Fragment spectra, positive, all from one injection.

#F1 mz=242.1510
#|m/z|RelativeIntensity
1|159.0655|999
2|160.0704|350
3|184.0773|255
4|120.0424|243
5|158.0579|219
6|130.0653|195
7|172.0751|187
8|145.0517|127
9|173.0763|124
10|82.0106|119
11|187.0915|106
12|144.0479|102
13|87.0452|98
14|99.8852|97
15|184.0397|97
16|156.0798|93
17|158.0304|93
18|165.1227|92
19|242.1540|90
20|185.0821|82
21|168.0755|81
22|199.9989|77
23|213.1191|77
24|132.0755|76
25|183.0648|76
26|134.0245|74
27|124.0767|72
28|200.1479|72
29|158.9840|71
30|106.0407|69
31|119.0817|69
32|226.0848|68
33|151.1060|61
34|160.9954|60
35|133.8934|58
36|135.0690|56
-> By mass alone: 165.1227 C6H17N2O3+. Elutes at 5.0 min.

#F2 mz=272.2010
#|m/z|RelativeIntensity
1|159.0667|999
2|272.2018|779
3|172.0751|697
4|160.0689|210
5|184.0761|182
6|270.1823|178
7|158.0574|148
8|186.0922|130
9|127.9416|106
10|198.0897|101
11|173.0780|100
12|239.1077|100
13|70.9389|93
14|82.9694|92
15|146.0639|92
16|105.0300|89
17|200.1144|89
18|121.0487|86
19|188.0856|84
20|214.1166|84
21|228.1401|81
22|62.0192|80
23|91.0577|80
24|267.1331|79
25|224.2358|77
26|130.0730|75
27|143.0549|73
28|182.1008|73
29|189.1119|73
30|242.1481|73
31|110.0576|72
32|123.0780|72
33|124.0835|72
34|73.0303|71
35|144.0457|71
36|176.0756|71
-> Tentatively 2-Nonylquinolin-4(1h)-One, CCCCCCCCCc1cc(=O)c2ccccc2[nH]1 or a related isomer (C18H25NO, [M+H]+). Class: Quinolines and derivatives. Elutes at 5.8 min.
Possible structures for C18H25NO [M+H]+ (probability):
- 2-Nonylquinolin-4(1h)-One, CCCCCCCCCc1cc(=O)c2ccccc2[nH]1 21%
- 3-methyl-2-octyl-1H-quinolin-4-one, CCCCCCCCc1[nH]c2ccccc2c(=O)c1C 9%
- none of these 70%
Peaks:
- 159.0667: C10H9NO+•
- 172.0751: C11H10NO+
- 186.0922: C12H12NO+
- 272.2018: C18H26NO+ (precursor)

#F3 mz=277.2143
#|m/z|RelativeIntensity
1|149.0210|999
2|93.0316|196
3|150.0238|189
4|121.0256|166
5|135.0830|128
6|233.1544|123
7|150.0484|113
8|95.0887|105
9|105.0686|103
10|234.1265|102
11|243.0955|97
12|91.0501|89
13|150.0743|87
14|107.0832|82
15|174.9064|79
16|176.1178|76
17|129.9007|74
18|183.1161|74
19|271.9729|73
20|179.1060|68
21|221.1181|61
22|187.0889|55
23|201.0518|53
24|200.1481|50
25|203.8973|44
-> Best ion formula, uncertain: C18H29O2+. A better scan would help confirm this. Some main peaks are unassigned, so the spectrum may be mixed. Elutes at 7.1 min.

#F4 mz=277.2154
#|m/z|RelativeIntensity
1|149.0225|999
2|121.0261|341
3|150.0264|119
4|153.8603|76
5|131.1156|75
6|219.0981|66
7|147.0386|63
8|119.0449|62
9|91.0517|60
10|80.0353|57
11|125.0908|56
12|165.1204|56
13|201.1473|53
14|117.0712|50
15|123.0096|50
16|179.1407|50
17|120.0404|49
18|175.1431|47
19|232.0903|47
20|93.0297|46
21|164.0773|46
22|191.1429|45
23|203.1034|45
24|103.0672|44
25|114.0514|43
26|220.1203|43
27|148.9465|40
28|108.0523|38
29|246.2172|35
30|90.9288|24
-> Best ion formula, uncertain: C18H29O2+. A better scan would help confirm this. Some main peaks are unassigned, so the spectrum may be mixed. Elutes at 7.2 min.

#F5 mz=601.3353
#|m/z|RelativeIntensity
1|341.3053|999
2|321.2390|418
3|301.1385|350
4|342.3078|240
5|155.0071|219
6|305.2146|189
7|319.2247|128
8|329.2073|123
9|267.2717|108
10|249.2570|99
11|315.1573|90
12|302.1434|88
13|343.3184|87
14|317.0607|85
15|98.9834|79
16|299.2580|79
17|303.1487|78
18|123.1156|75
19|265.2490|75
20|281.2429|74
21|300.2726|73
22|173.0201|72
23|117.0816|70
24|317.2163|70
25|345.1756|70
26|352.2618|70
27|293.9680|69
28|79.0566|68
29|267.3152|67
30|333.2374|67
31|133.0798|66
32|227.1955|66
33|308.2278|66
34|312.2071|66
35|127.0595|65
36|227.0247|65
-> Likely the lipid LPI 18:0 (C27H53O12P, [M+H]+). Elutes at 7.3 min.

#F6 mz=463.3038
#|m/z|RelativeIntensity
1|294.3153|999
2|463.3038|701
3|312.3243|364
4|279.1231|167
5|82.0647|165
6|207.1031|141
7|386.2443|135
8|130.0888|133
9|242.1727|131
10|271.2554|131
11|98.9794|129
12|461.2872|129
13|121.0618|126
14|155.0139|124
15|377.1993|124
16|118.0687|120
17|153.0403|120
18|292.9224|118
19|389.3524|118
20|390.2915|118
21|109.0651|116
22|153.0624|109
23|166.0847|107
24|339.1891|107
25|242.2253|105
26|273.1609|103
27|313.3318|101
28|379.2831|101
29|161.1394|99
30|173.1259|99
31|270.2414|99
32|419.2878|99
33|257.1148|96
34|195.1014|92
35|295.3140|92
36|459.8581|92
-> By mass alone: 161.1394 C6H17N4O+, 109.0651 C7H9O+, 82.0647 C5H8N+. Elutes at 7.6 min.

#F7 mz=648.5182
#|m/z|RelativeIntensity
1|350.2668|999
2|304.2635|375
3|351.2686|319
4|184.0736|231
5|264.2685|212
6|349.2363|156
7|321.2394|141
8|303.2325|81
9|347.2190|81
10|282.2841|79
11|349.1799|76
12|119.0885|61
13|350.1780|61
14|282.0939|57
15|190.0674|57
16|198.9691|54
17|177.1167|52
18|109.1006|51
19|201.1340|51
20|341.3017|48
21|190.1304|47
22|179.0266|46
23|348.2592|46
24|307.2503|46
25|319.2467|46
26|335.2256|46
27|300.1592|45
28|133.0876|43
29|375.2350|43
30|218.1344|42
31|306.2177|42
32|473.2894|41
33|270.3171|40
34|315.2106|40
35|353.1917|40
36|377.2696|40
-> Best ion formula, uncertain: C39H70NO6+. Elutes at 7.8 min.
Peaks:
- 109.1006: C8H13+
- 184.0736: C9H12O4+•
- 264.2685: C18H34N+
- 300.1592: C18H22NO3+
- 303.2325: C20H31O2+
- 304.2635: C20H34NO+
- 319.2467: C17H35O5+
- 347.2190: C21H31O4+
- 349.2363: C21H33O4+
- 350.2668: C21H36NO3+

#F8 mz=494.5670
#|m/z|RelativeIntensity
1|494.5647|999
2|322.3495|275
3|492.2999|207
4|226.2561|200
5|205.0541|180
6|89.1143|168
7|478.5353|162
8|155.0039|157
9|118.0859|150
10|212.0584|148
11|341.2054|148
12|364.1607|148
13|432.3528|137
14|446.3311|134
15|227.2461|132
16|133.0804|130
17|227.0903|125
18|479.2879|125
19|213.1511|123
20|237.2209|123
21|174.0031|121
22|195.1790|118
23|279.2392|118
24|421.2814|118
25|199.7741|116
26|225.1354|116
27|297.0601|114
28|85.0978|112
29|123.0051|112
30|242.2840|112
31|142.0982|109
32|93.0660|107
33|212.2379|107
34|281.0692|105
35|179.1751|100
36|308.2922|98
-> Best ion formula, uncertain: C34H72N+. Some main peaks are unassigned, so the spectrum may be mixed. Elutes at 8.3 min.

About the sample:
Source given for the study: Pseudomonas aeruginosa group
Acquired on: maXis
Setting: pH 5
Health: cystic fibrosis
Material: sputum culture in artificial CF medium
Study: WinCF pH Experiments
